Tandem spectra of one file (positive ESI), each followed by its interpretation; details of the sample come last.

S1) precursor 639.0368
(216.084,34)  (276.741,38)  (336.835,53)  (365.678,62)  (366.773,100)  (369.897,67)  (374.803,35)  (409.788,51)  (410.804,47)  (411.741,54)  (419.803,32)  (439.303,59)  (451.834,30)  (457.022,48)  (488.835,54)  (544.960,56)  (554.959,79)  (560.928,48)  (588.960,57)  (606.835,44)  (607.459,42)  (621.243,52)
Reads as inorganic or metal-containing ion. Elutes at 266 s.

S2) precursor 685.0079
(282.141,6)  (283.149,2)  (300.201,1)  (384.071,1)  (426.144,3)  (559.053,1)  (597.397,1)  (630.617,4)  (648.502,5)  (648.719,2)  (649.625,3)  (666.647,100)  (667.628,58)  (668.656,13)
Reads as inorganic or metal-containing ion. Elutes at 1034 s.

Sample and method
Source: Fungi
MS platform: amaZon X
Preparation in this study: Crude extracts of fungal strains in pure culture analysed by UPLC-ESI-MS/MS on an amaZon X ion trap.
Setting: root endosphere isolate
Material: crude extract of pure fungal culture
Method: UPLC-ESI-MS/MS, amaZon X
Data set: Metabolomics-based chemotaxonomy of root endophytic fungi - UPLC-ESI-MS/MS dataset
Tags: Endophytes, Fungi
